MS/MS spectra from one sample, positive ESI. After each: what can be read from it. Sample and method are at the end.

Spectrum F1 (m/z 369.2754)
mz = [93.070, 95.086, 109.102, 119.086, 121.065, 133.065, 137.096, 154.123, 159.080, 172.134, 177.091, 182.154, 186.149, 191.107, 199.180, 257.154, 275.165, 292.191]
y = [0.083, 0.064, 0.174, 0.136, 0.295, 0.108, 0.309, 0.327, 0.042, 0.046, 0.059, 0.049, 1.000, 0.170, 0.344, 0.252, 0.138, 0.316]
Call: Likely formula C20H36N2O4 ([M+H]+, ion C20H37N2O4+). (p = 0.73). RT = 294 s.
Annotated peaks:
  93.070: C7H9+
  95.086: C7H11+
  109.102: C8H13+
  119.086: C9H11+
  121.065: C8H9O+
  133.065: C9H9O+
  137.096: C9H13O+
  154.123: C9H16NO+
  159.080: C11H11O+
  172.134: C9H18NO2+ loss of C11H19NO2
  177.091: C11H13O2+ loss of C9H24N2O2
  182.154: C11H20NO+ loss of C9H17NO3
  186.149: C10H20NO2+ loss of C10H17NO2
  191.107: C12H15O2+ loss of C8H22N2O2
  199.180: C11H23N2O+ loss of C9H14O3
Possible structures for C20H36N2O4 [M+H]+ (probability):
  NCC1(CC(=O)OCCOC(=O)CC2(CN)CCCCC2)CCCCC1: 0.38
  not listed: 0.62

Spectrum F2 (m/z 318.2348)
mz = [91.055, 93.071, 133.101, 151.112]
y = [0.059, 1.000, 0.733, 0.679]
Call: Fragments with one fitting formula: 93.071 C7H9+, 91.055 C7H7+. RT = 352 s

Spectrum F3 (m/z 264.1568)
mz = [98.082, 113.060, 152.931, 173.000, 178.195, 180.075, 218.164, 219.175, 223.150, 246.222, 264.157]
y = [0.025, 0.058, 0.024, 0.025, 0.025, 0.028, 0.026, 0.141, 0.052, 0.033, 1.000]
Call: The ion is C13H23NNaO3+. Another ion of the same compound would help confirm this. RT = 243 s

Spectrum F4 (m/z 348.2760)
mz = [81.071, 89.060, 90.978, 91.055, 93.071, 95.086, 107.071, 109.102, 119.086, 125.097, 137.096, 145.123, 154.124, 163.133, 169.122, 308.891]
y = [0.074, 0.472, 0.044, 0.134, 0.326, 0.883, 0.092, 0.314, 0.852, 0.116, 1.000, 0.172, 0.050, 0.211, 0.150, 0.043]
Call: Ranked ion formulas (unconfirmed): C18H38NO5+, score 0.36. Fragments with one fitting formula: 163.133 C8H19O3+, 137.096 C9H13O+, 125.097 C8H13O+, 119.086 C9H11+, 109.102 C8H13+, 107.071 C4H11O3+, 95.086 C7H11+, 93.071 C7H9+, 91.055 C7H7+, 89.060 C4H9O2+, 81.071 C6H9+. RT = 335 s

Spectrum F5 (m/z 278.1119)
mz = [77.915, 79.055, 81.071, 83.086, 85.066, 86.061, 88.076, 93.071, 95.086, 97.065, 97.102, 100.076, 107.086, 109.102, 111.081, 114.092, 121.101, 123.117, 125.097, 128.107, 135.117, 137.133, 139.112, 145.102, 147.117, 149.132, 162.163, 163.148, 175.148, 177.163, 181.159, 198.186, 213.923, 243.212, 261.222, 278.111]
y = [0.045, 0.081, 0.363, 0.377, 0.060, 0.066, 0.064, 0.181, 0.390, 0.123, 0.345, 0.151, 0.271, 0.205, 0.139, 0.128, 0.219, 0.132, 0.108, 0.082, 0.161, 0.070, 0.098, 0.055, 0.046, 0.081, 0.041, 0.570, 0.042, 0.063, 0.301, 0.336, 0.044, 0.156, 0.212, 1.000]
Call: Ion formula probably C12H25BrNO+. (p = 0.70). RT = 334 s.
Annotated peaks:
  79.055: C6H7+ loss of C6H18BrNO
  81.071: C6H9+ loss of C6H16BrNO
  83.086: C6H11+ loss of C6H14BrNO
  85.066: C5H9O+ loss of C7H16BrN
  86.061: C4H8NO+ loss of C8H17Br
  88.076: C4H10NO+ loss of C8H15Br
  93.071: C7H9+ loss of C5H16BrNO
  95.086: C7H11+ loss of C5H14BrNO
  97.065: C6H9O+ loss of C6H16BrN
  97.102: C7H13+ loss of C5H12BrNO
  100.076: C5H10NO+ loss of C7H15Br
  107.086: C8H11+ loss of C4H14BrNO
  109.102: C8H13+ loss of C4H12BrNO
  111.081: C7H11O+ loss of C5H14BrN
  114.092: C6H12NO+ loss of C6H13Br
  121.101: C9H13+ loss of C3H12BrNO
  123.117: C9H15+ loss of C3H10BrNO
  125.097: C8H13O+ loss of C4H12BrN
  128.107: C7H14NO+ loss of C5H11Br
  135.117: C10H15+ loss of C2H10BrNO
  137.133: C10H17+ loss of C2H8BrNO
  139.112: C9H15O+ loss of C3H10BrN
  149.132: C11H17+ loss of CH8BrNO
  198.186: C12H24NO+ loss of HBr
  278.111: C12H25BrNO+ precursor
Possible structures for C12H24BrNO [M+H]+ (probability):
  12-bromododecanamide, NC(=O)CCCCCCCCCCCBr: 0.37
  not listed: 0.63

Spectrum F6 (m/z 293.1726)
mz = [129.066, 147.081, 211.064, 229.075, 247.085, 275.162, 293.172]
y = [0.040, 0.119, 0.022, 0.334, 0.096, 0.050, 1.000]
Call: The ion is C15H26NaO4+. Another ion of the same compound would help confirm this. RT = 234 s

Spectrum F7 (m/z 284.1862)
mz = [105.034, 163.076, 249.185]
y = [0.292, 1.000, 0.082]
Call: Ion formula probably C15H26NO4+. RT = 270 s

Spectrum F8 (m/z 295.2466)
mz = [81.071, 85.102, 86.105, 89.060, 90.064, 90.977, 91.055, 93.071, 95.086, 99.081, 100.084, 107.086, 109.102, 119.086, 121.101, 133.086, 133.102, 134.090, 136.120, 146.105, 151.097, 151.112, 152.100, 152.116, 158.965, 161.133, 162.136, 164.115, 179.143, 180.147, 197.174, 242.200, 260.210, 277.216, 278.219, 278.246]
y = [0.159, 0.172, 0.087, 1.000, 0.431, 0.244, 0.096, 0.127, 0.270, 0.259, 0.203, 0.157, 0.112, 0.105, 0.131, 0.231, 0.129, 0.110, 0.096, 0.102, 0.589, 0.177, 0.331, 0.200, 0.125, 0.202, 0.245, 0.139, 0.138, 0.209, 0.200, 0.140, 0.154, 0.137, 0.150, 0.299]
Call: The ion is C18H32NO2+. What was isolated is the M+1 isotope of that ion. RT = 339 s

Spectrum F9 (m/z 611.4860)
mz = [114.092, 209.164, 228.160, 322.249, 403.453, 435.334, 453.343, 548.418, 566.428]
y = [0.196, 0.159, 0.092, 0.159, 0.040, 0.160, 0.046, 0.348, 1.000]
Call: Fragments with one fitting formula: 114.092 C6H12NO+. RT = 206 s

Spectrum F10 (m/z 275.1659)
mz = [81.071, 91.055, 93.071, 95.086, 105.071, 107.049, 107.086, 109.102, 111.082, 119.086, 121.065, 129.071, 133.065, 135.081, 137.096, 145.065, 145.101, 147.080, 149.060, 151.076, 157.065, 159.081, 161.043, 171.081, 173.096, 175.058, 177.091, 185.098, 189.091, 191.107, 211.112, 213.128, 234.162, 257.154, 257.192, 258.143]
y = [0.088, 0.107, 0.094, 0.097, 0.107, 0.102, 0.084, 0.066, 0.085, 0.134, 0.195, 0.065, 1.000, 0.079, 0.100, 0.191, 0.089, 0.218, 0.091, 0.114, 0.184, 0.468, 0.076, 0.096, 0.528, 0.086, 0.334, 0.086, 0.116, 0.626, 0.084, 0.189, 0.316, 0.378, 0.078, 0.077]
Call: Fragments with one fitting formula: 145.101 C11H13+, 135.081 C9H11O+, 129.071 C10H9+, 121.065 C8H9O+, 119.086 C9H11+, 111.082 C7H11O+, 109.102 C8H13+, 107.086 C8H11+, 107.049 C7H7O+, 105.071 C8H9+, 95.086 C7H11+, 93.071 C7H9+, 91.055 C7H7+, 81.071 C6H9+. RT = 325 s

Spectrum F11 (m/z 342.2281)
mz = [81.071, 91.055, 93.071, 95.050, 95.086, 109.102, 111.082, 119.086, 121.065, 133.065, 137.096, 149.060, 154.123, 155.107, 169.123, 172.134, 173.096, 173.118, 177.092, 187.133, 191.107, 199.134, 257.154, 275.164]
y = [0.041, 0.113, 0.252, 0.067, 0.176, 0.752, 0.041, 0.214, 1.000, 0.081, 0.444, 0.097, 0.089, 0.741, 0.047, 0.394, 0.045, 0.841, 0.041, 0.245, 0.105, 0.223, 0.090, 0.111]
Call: Ion formula probably C18H32NO5+. (p = 0.61). RT = 325 s.
Annotated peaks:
  81.071: C6H9+
  91.055: C7H7+
  93.071: C7H9+
  95.050: C6H7O+
  95.086: C7H11+
  109.102: C8H13+
  111.082: C7H11O+
  119.086: C9H11+
  121.065: C8H9O+
  133.065: C9H9O+
  137.096: C9H13O+
  149.060: C9H9O2+ loss of C9H23NO3
  154.123: C9H16NO+ loss of C9H16O4
  155.107: C9H15O2+ loss of C9H17NO3
  169.123: C10H17O2+ loss of C8H15NO3
  172.134: C9H18NO2+ loss of C9H14O3
  173.118: C9H17O3+ loss of C9H15NO2
  177.092: C11H13O2+ loss of C7H19NO3
  187.133: C10H19O3+ loss of C8H13NO2
  199.134: C11H19O3+ loss of C7H13NO2
  257.154: C17H21O2+ loss of CH11NO3

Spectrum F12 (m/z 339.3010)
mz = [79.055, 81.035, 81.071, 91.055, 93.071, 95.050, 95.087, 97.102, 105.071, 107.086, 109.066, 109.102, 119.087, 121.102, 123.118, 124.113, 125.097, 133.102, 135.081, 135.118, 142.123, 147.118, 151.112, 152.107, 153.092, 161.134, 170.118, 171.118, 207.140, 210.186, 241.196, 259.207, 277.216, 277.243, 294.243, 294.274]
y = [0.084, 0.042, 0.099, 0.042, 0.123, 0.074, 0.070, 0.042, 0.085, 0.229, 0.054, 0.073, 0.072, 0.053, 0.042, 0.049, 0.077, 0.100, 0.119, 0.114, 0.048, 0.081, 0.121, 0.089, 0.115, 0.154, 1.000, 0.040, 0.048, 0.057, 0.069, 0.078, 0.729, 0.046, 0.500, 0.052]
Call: Precursor loses C2H7N to 294.243. Fragments with one fitting formula: 153.092 C9H13O2+, 152.107 C9H14NO+, 151.112 C10H15O+, 135.118 C10H15+, 135.081 C9H11O+, 133.102 C10H13+, 125.097 C8H13O+, 121.102 C9H13+, 119.087 C9H11+, 109.102 C8H13+, 109.066 C7H9O+, 107.086 C8H11+, 105.071 C8H9+, 95.087 C7H11+, 93.071 C7H9+, 79.055 C6H7+. RT = 349 s

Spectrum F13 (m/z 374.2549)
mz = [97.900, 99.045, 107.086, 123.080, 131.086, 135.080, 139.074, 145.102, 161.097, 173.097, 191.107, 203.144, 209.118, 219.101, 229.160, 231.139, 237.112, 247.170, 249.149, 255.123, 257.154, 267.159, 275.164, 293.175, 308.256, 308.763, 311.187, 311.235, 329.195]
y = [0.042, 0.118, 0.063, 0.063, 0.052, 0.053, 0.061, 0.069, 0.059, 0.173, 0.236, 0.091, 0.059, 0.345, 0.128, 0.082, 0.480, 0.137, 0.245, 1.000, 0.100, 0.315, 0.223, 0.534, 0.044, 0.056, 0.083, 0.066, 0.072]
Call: Likely calcium adduct ion: CaC14H39N4O3Na+. (p = 0.64). RT = 215 s

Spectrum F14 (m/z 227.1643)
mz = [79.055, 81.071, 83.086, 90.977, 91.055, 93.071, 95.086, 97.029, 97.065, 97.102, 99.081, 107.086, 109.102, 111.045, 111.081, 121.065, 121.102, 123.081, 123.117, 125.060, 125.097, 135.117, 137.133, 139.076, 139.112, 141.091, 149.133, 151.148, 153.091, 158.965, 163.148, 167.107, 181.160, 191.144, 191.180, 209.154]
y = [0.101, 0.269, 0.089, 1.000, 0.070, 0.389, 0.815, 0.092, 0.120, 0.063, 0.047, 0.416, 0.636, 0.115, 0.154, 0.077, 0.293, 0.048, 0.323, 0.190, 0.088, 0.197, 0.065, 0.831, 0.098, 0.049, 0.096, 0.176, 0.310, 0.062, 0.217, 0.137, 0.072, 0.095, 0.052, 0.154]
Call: Ion formula probably C13H23O3+. (p = 0.85). RT = 323 s.
Annotated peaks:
  79.055: C6H7+ loss of C7H16O3
  81.071: C6H9+ loss of C7H14O3
  83.086: C6H11+ loss of C7H12O3
  91.055: C7H7+ loss of C6H16O3
  93.071: C7H9+ loss of C6H14O3
  95.086: C7H11+ loss of C6H12O3
  97.029: C5H5O2+ loss of C8H18O
  97.065: C6H9O+ loss of C7H14O2
  97.102: C7H13+ loss of C6H10O3
  99.081: C6H11O+ loss of C7H12O2
  107.086: C8H11+ loss of C5H12O3
  109.102: C8H13+ loss of C5H10O3
  111.045: C6H7O2+ loss of C7H16O
  111.081: C7H11O+ loss of C6H12O2
  121.065: C8H9O+ loss of C5H14O2
  121.102: C9H13+ loss of C4H10O3
  123.081: C8H11O+ loss of C5H12O2
  123.117: C9H15+ loss of C4H8O3
  125.060: C7H9O2+ loss of C6H14O
  125.097: C8H13O+ loss of C5H10O2
  135.117: C10H15+ loss of C3H8O3
  137.133: C10H17+ loss of C3H6O3
  139.076: C8H11O2+ loss of C5H12O
  139.112: C9H15O+ loss of C4H8O2
  141.091: C8H13O2+ loss of C5H10O
  149.133: C11H17+ loss of C2H6O3
  151.148: C11H19+ loss of C2H4O3
  153.091: C9H13O2+ loss of C4H10O
  163.148: C12H19+ loss of CH2O2 + H2O
  167.107: C10H15O2+ loss of C3H8O
  181.160: C12H21O+ loss of CH2O2
  191.144: C13H19O+ loss of 2 H2O
  209.154: C13H21O2+ loss of H2O

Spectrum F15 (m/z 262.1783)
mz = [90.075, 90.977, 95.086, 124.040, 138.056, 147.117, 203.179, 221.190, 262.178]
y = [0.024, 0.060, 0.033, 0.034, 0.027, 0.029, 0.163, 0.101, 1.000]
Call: Ion formula probably C14H25NNaO2+. Another ion of the same compound would help confirm this. RT = 286 s

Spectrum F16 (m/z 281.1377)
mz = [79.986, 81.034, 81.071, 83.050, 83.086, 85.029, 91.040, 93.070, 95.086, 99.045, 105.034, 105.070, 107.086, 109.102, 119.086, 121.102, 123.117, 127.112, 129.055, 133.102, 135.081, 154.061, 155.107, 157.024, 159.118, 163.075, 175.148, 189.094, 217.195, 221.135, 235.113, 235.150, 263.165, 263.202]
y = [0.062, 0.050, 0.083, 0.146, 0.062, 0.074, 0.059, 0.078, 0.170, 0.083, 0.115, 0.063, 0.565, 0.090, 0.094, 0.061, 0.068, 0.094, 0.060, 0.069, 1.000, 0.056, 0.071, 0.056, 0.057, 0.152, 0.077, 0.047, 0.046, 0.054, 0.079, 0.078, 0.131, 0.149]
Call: Ion formula probably C15H21O5+. This scan alone may not settle the call. (p = 0.87). RT = 318 s.
Annotated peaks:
  81.034: C5H5O+
  81.071: C6H9+
  83.050: C5H7O+ loss of C10H14O4
  83.086: C6H11+ loss of C9H10O5
  85.029: C4H5O2+ loss of C11H16O3
  91.040: C3H7O3+ loss of C12H14O2
  93.070: C7H9+ loss of C8H12O5
  95.086: C7H11+ loss of C8H10O5
  99.045: C5H7O2+ loss of C10H14O3
  105.034: C7H5O+ loss of C8H16O4
  105.070: C8H9+ loss of C7H12O5
  107.086: C8H11+ loss of C7H10O5
  109.102: C8H13+ loss of C7H8O5
  119.086: C9H11+ loss of C6H10O5
  121.102: C9H13+ loss of C6H8O5
  123.117: C9H15+ loss of C6H6O5
  127.112: C8H15O+ loss of C7H6O4
  129.055: C6H9O3+ loss of C9H12O2
  133.102: C10H13+ loss of C5H8O5
  135.081: C9H11O+ loss of C6H10O4
  155.107: C9H15O2+ loss of C6H6O3
  159.118: C12H15+ loss of C3H6O5
  163.075: C10H11O2+ loss of C5H10O3
  175.148: C13H19+ loss of C2H2O5
Possible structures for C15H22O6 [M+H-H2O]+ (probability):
  Cc1ccc(C2OC(CO)C(O)C(C(O)CO)O2)cc1C: 0.08
  Cc1ccc(C2OCC(O)C(C(O)C(O)CO)O2)cc1C: 0.04
  not listed: 0.88

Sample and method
Acquired on: Q Exactive
Run type: blank
Method: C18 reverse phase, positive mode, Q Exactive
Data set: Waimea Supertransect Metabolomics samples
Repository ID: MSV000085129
